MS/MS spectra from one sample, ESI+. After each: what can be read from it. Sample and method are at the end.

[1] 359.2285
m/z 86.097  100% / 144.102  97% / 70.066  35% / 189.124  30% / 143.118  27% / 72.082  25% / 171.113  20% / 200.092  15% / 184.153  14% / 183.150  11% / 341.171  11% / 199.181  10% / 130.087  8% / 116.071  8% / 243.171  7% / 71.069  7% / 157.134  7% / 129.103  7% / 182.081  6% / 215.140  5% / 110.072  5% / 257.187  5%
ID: C16H31N4O5+; most likely C16H30N4O5 as [M+H]+. No structure assigned. (p = 0.80). Eluted at 396 s.
Fragment ions: 70.066 C4H8N+; 72.082 C4H10N+; 86.097 C5H12N+; 110.072 C5H8N3+; 116.071 C5H10NO2+; 129.103 C6H13N2O+; 130.087 C6H12NO2+; 143.118 C7H15N2O+; 144.102 C7H14NO2+; 157.134 C8H17N2O+; 171.113 C8H15N2O2+ (loss of C8H16N2O3); 182.081 C9H12NO3+ (loss of C7H19N3O2); 183.150 C10H19N2O+ (loss of C6H12N2O4); 189.124 C8H17N2O3+ (loss of C8H14N2O2); 199.181 C11H23N2O+ (loss of C5H8N2O4); 200.092 C9H14NO4+ (loss of C7H17N3O); 215.140 C10H19N2O3+ (loss of C6H12N2O2); 243.171 C12H23N2O3+ (loss of C4H8N2O2); 257.187 C13H25N2O3+ (loss of C3H6N2O2)

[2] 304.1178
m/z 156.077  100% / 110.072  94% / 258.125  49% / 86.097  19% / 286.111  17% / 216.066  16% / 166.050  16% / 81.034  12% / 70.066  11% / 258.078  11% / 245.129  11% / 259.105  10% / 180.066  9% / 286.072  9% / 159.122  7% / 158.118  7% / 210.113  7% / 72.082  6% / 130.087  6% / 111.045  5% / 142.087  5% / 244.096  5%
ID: Losses from the precursor: C2H6O to 258.078. Fragments with one fitting formula: 156.077 C6H10N3O2+, 130.087 C6H12NO2+, 111.045 C6H7O2+, 110.072 C5H8N3+, 86.097 C5H12N+, 81.034 C5H5O+, 72.082 C4H10N+, 70.066 C4H8N+. Formula: undetermined. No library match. Eluted at 397 s.

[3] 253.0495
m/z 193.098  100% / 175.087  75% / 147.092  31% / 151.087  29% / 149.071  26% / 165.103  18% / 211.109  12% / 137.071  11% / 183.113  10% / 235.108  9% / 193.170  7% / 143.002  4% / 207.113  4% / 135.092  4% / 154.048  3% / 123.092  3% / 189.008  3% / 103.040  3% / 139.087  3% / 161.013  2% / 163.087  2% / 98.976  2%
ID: Fragments with one fitting formula: 137.071 C7H9N2O+. Formula: undetermined. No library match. Eluted at 397 s.

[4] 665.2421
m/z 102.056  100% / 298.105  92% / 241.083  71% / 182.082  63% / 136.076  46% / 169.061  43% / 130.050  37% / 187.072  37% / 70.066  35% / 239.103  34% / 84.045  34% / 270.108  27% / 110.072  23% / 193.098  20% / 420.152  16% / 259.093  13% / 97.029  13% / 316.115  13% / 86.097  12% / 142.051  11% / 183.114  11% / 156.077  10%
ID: Fragments with one fitting formula: 169.061 C7H9N2O3+, 156.077 C6H10N3O2+, 142.051 C6H8NO3+, 136.076 C8H10NO+, 130.050 C5H8NO3+, 110.072 C5H8N3+, 102.056 C4H8NO2+, 97.029 C5H5O2+, 86.097 C5H12N+, 84.045 C4H6NO+, 70.066 C4H8N+. Formula: undetermined. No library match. Eluted at 396 s.

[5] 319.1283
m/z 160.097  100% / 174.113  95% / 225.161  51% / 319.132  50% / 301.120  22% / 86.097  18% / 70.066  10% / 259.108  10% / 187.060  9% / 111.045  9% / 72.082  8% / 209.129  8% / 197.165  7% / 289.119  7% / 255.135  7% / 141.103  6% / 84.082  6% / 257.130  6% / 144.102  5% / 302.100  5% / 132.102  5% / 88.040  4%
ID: Tentative composition C16H19N2O5+. Another ion of the same compound would help confirm this. Eluted at 396 s.

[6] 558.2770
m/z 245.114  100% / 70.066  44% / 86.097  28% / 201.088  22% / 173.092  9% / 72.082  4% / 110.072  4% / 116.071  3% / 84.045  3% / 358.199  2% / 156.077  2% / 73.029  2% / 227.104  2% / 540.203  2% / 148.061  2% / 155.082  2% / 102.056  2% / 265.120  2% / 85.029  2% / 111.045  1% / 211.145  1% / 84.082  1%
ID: Tentative composition C24H40N5O10+. (p = 0.61). Eluted at 396 s.
Fragment ions: 70.066 C4H8N+; 72.082 C4H10N+; 86.097 C5H12N+; 173.092 C7H13N2O3+; 201.088 C8H13N2O4+; 245.114 C10H17N2O5+

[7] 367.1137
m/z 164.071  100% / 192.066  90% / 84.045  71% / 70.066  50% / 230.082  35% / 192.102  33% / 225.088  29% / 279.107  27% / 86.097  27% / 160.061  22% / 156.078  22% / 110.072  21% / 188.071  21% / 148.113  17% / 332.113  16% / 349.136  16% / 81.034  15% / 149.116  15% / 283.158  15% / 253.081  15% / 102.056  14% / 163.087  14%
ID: Fragments with one fitting formula: 160.061 C6H10NO4+, 156.078 C6H10N3O2+, 148.113 C10H14N+, 110.072 C5H8N3+, 102.056 C4H8NO2+, 86.097 C5H12N+, 84.045 C4H6NO+, 81.034 C5H5O+, 70.066 C4H8N+. Formula: undetermined. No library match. Eluted at 396 s.

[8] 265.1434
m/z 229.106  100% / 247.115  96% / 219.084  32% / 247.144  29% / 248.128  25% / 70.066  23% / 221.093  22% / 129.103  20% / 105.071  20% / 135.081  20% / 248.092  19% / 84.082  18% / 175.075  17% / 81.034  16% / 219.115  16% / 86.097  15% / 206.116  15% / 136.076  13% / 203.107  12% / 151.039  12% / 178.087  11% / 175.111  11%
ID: Fragments with one fitting formula: 135.081 C9H11O+, 129.103 C6H13N2O+, 105.071 C8H9+, 86.097 C5H12N+, 84.082 C5H10N+, 81.034 C5H5O+, 70.066 C4H8N+. Formula: undetermined. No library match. Eluted at 397 s.

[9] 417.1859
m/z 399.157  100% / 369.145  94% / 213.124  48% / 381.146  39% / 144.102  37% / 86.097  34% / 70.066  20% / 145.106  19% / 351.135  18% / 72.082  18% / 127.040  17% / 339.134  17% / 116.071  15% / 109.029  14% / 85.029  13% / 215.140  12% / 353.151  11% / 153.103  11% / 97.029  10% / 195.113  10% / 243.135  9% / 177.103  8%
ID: Fragments with one fitting formula: 153.103 C8H13N2O+, 144.102 C7H14NO2+, 127.040 C6H7O3+, 116.071 C5H10NO2+, 109.029 C6H5O2+, 97.029 C5H5O2+, 86.097 C5H12N+, 85.029 C4H5O2+, 72.082 C4H10N+, 70.066 C4H8N+. Formula: undetermined. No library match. Eluted at 396 s.

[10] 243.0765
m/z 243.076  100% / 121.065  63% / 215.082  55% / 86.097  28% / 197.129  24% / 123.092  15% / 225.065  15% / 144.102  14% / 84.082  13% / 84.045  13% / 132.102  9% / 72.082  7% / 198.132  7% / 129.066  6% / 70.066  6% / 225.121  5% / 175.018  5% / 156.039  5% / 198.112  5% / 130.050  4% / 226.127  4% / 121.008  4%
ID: Losses from the precursor: CO to 215.082. Fragments with one fitting formula: 132.102 C6H14NO2+, 121.065 C8H9O+, 86.097 C5H12N+, 84.082 C5H10N+, 84.045 C4H6NO+, 72.082 C4H10N+, 70.066 C4H8N+. Formula: undetermined. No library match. Eluted at 397 s.

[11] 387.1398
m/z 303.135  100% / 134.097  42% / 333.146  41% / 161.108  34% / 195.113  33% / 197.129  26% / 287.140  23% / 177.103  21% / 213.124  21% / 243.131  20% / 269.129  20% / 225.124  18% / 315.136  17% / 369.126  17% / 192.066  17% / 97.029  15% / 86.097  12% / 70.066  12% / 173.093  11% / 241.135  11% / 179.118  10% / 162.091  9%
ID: Fragments with one fitting formula: 173.093 C7H13N2O3+, 161.108 C10H13N2+, 134.097 C9H12N+, 97.029 C5H5O2+, 86.097 C5H12N+, 70.066 C4H8N+. Formula: undetermined. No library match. Eluted at 397 s.

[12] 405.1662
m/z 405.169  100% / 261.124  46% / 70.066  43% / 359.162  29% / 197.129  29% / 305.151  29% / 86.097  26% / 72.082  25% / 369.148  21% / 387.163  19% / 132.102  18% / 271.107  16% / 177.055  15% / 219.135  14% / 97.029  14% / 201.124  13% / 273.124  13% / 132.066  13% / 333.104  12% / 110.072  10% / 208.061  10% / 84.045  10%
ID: Losses from the precursor: 2 H2O to 369.148, CH2O2 to 359.162. Tentative formulas, best first: C20H25N2O7+ (score 0.52, explains 78%). The first would be C20H24N2O7 as [M+H]+. If C20H25N2O7+: fragments: 359.162 C19H23N2O5+, 305.151 C16H21N2O4+, 273.124 C15H17N2O3+, 261.124 C14H17N2O3+, 219.135 C9H19N2O4+, 208.061 C10H10NO4+, 201.124 C9H17N2O3+, 197.129 C10H17N2O2+, 177.055 C10H9O3+, 132.102 C6H14NO2+, 132.066 C5H10NO3+, 97.029 C5H5O2+, 86.097 C5H12N+, 84.045 C4H6NO+, 72.082 C4H10N+, 70.066 C4H8N+. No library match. Eluted at 397 s.

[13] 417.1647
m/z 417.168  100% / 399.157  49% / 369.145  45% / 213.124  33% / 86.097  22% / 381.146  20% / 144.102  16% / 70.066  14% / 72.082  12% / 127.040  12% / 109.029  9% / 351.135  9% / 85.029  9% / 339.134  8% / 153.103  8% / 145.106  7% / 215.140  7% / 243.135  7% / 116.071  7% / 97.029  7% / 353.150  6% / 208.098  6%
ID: Losses from the precursor: H2O to 399.157, 2 H2O to 381.146, CH2O2 + H2O to 353.150. Tentative formulas, best first: C21H25N2O7+ (score 0.66, explains 96%). The first would be C21H24N2O7 as [M+H]+. If C21H25N2O7+: main product ions: 399.157 C21H23N2O6+, 381.146 C21H21N2O5+, 369.145 C20H21N2O5+, 353.150 C20H21N2O4+, 351.135 C20H19N2O4+, 339.134 C19H19N2O4+, 243.135 C11H19N2O4+, 215.140 C10H19N2O3+, 213.124 C10H17N2O3+, 208.098 C11H14NO3+, 153.103 C8H13N2O+, 144.102 C7H14NO2+, 127.040 C6H7O3+, 116.071 C5H10NO2+, 109.029 C6H5O2+, 97.029 C5H5O2+, 86.097 C5H12N+, 85.029 C4H5O2+, 72.082 C4H10N+, 70.066 C4H8N+. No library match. Eluted at 396 s.

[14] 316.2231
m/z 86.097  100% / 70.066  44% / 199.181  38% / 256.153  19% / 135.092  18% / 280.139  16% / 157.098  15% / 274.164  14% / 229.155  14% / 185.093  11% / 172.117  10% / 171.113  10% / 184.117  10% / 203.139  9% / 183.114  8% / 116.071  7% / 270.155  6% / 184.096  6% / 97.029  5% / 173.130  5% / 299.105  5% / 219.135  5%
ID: Tentative composition C15H30N3O4+. (p = 0.54). Eluted at 396 s.
Ranked candidates for C15H29N3O4 [M+H]+: Leu-Leu-Ala, CC(C)CC(N)C(=O)NC(CC(C)C)C(=O)NC(C)C(=O)O 20%; Ile-Ile-Ala, CCC(C)C(N)C(=O)NC(C(=O)NC(C)C(=O)O)C(C)CC 10%; Ile-Leu-Ala, CCC(C)C(N)C(=O)NC(CC(C)C)C(=O)NC(C)C(=O)O 8%; Leu-Ile-Ala, CCC(C)C(NC(=O)C(N)CC(C)C)C(=O)NC(C)C(=O)O 7%; none of these 55%
Fragment ions: 70.066 C4H8N+; 86.097 C5H12N+; 97.029 C5H5O2+; 116.071 C5H10NO2+; 135.092 C8H11N2+ (loss of C7H19NO4); 157.098 C7H13N2O2+ (loss of C8H17NO2); 171.113 C8H15N2O2+ (loss of C7H15NO2); 173.130 C8H17N2O2+ (loss of C7H13NO2); 183.114 C9H15N2O2+ (loss of C6H15NO2); 185.093 C8H13N2O3+ (loss of C7H17NO); 199.181 C11H23N2O+ (loss of C4H7NO3); 203.139 C9H19N2O3+ (loss of C6H11NO); 219.135 C9H19N2O4+ (loss of C6H11N); 229.155 C11H21N2O3+ (loss of C4H9NO)

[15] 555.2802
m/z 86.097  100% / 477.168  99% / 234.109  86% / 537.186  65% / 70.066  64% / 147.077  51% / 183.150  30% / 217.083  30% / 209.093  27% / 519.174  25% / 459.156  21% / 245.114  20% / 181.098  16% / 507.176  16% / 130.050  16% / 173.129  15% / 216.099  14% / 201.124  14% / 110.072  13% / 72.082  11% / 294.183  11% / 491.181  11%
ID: Fragments with one fitting formula: 173.129 C8H17N2O2+, 147.077 C5H11N2O3+, 130.050 C5H8NO3+, 110.072 C5H8N3+, 86.097 C5H12N+, 70.066 C4H8N+. Formula: undetermined. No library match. Eluted at 397 s.

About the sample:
Source given for the study: cereal vinegar sediment (food)
MS platform: Q Exactive HF-X
Extract: 80% methanol
Method: positive mode, HSS T3, Q Exactive HF-X
Material: cereal vinegar sediment
Study: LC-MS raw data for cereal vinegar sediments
